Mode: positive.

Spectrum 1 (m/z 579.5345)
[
95.085 56 "C7H11+"
97.101 22 "C7H13+"
109.101 41 "C8H13+"
111.117 10 "C8H15+"
123.117 24 "C9H15+"
137.133 12 "C10H17+"
151.148 5 "C11H19+"
239.237 16 "C16H31O+"
267.268 9 "C18H35O+"
579.535 100 "C37H71O4+ precursor"
]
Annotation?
Best ion formula, uncertain: C37H71O4+. Retention time: 24.2 min.

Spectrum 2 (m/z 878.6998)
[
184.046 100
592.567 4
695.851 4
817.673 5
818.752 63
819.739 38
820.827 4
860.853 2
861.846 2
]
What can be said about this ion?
Best ion formula, uncertain: C52H97NO7P+. A better scan would help confirm this. Retention time: 24.1 min.

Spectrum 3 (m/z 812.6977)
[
184.037 8
511.530 6
627.576 8
632.644 20
650.645 9 "C42H84NO3+ (C6H10O5 lost)"
671.744 7
752.670 7
753.682 8
777.698 5
794.688 100 "C48H92NO7+ (H2O lost)"
]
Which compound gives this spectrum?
Tentatively the lipid HexCer 42:1;O2 (C48H93NO8, [M+H]+). A better scan would help confirm this. Estimated probability 0.66. Retention time: 24.6 min.

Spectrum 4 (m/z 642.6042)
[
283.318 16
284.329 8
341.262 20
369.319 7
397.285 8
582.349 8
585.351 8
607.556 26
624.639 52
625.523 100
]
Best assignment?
Best ion formula, uncertain: C39H80NO5+. A better scan would help confirm this. Retention time: 25.1 min.

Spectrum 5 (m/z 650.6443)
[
95.085 2
266.285 17 "C18H36N+"
284.295 35 "C18H38NO+"
302.306 8 "C18H40NO2+"
366.374 3
614.624 7 "C42H80NO+ (2 H2O lost)"
632.635 100 "C42H82NO2+ (H2O lost)"
650.645 2 "C42H84NO3+ precursor"
]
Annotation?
Tentatively the lipid Cer 42:1;O2 (C42H83NO3, [M+H]+). Estimated probability 0.67. Retention time: 24.8 min.

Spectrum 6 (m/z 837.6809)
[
146.982 10 "C2H5NaO4P+"
614.625 3
632.636 2
654.617 100
778.609 42 "C44H86NNaO6P+ (C3H9N lost)"
837.683 4 "C47H95N2NaO6P+ precursor"
]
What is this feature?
Likely the lipid SM 42:1;O2 (C47H95N2O6P, [M+Na]+). Estimated probability 0.83. Retention time: 24.3 min.

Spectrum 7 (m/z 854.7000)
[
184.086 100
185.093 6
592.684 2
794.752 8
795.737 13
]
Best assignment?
Best ion formula, uncertain: C50H97NO7P+. A better scan would help confirm this. Estimated probability 0.79. Retention time: 24.1 min.

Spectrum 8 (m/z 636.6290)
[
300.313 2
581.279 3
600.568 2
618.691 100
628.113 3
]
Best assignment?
Reads as inorganic or metal-containing ion. Estimated probability 0.80. Retention time: 25.0 min.

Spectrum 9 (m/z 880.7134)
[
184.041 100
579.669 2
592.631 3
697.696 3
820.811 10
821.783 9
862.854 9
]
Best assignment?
Best ion formula, uncertain: C52H99NO7P+. A better scan would help confirm this. Much of the strong signal is not assigned to this ion. Retention time: 24.4 min.

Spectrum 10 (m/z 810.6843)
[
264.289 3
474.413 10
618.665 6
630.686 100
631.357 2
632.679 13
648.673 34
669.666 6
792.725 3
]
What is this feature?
Best ion formula, uncertain: C48H92NO8+. A better scan would help confirm this. Retention time: 24.2 min.

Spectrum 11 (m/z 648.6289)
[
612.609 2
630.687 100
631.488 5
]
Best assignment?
Composition C42H82NO3+; not identified further. A better scan would help confirm this. Much of the strong signal is not assigned to this ion. Retention time: 24.5 min.

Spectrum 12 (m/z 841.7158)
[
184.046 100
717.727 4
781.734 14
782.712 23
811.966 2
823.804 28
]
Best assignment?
Composition C49H98N2O6P+; not identified further. A better scan would help confirm this. Much of the strong signal is not assigned to this ion. Retention time: 24.2 min.

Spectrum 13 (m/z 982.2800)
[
281.011 65
341.005 31
355.044 53 "C18H11O8+"
429.079 100
430.068 62 "C9H20NO18+"
431.102 68 "C14H23O15+"
503.146 70 "C14H31O19+"
504.156 54 "C17H30NO16+"
505.142 64
965.403 41
]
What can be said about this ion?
Best ion formula, uncertain: C43H52NO25+. A better scan would help confirm this. Estimated probability 0.73. Retention time: 24.7 min.

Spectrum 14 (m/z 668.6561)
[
264.269 46 "C18H34N+"
265.253 16 "C18H33O+"
282.280 70 "C18H36NO+"
283.264 56 "C18H35O2+"
300.290 71 "C18H38NO2+"
311.295 58 "C20H39O2+"
318.300 26 "C18H40NO3+"
368.389 21 "C24H50NO+"
632.635 25 "C42H82NO2+ (2 H2O lost)"
650.645 100 "C42H84NO3+ (H2O lost)"
]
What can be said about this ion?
Likely the lipid Cer 42:0;O3 (C42H85NO4, [M+H]+). Estimated probability 0.75. Retention time: 24.9 min.

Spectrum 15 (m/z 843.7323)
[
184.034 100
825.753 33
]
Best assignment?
Composition C49H100N2O6P+; not identified further. A better scan would help confirm this. Much of the strong signal is not assigned to this ion. Retention time: 25.1 min.

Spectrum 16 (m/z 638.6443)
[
266.285 16 "C18H36N+"
270.279 2
283.264 8 "C18H35O2+"
284.295 32 "C18H38NO+"
302.306 7 "C18H40NO2+"
311.295 8 "C20H39O2+"
354.374 16 "C23H48NO+"
602.625 7 "C41H80NO+ (2 H2O lost)"
620.635 100 "C41H82NO2+ (H2O lost)"
]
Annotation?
Likely the lipid Cer 41:0;O2 (C41H83NO3, [M+H]+). Estimated probability 0.82. Retention time: 25.2 min.

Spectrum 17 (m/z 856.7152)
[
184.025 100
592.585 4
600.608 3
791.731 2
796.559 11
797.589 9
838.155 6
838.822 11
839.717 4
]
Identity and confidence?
Best ion formula, uncertain: C50H99NO7P+. A better scan would help confirm this. Retention time: 24.9 min.

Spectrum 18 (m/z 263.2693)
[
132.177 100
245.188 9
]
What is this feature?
Best ion formula, uncertain: C14H35N2O2+. A better scan would help confirm this. Much of the strong signal is not assigned to this ion. Retention time: 24.8 min.

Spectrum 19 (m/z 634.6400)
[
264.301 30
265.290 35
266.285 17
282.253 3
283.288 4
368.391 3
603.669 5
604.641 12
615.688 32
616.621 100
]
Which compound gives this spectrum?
Composition C42H82NO2+; not identified further. The selected precursor is its M+2 isotope peak. Retention time: 25.4 min.

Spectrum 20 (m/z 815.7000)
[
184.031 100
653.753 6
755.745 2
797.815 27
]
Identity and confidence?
Likely the lipid SM 42:1;O2 (C47H95N2O6P, [M+H]+). Estimated probability 0.72. Retention time: 24.7 min.

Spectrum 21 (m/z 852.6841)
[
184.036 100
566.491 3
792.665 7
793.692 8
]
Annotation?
Best ion formula, uncertain: C50H95NO7P+. Retention time: 24.1 min.

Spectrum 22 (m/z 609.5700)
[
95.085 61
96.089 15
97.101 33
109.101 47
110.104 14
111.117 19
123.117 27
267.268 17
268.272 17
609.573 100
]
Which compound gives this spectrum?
Small ions: 123.117 C9H15+, 111.117 C8H15+, 109.101 C8H13+, 97.101 C7H13+, 95.085 C7H11+. Ranked ion formulas (unconfirmed): C41H73N2O+, score 0.14. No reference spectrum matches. Retention time: 25.1 min.

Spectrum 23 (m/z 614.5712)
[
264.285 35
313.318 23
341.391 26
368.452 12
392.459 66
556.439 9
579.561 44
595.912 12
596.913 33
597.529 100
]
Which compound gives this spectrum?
Best ion formula, uncertain: C37H76NO5+. A better scan would help confirm this. Retention time: 24.4 min.

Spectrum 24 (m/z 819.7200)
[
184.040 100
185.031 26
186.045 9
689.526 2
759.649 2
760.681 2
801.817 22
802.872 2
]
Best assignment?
Best ion formula, uncertain: C47H98N2O6P+. The selected precursor is its M+2 isotope peak. Retention time: 24.6 min.

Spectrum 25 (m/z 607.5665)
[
95.085 32 "C7H11+"
97.101 17 "C7H13+"
109.101 24 "C8H13+"
111.117 11 "C8H15+"
123.117 16 "C9H15+"
137.133 8 "C10H17+"
151.149 3 "C11H19+"
249.258 5 "C18H33+"
267.269 16 "C18H35O+"
607.567 100 "C39H75O4+ precursor"
]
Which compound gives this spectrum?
Composition C39H75O4+; not identified further. Likely class: Glycerolipids. Estimated probability 1.00. Retention time: 25.1 min.

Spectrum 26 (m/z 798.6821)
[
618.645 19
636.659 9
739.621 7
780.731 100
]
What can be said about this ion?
Composition C47H92NO8+; not identified further. A better scan would help confirm this. Much of the strong signal is not assigned to this ion. Retention time: 24.0 min.

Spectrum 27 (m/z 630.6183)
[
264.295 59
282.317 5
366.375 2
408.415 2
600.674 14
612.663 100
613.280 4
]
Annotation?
Composition C42H80NO2+; not identified further. A better scan would help confirm this. Much of the strong signal is not assigned to this ion. Retention time: 24.5 min.

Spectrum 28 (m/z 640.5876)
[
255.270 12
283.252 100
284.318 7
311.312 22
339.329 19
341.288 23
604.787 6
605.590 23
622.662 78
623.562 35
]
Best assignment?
Best ion formula, uncertain: C39H78NO5+. Retention time: 24.4 min.

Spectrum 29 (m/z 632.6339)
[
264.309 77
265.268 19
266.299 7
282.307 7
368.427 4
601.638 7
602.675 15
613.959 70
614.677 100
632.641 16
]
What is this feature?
Reads as inorganic or metal-containing ion. A better scan would help confirm this. Estimated probability 0.78. Retention time: 24.4 min.

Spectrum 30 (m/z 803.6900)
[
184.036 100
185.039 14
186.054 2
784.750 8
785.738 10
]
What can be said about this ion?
Best ion formula, uncertain: C46H94N2O6P+. The selected precursor is its M+2 isotope peak. Retention time: 24.0 min.

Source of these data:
Organism: Homo sapiens
Acquired on: LTQ Velos ETD
Run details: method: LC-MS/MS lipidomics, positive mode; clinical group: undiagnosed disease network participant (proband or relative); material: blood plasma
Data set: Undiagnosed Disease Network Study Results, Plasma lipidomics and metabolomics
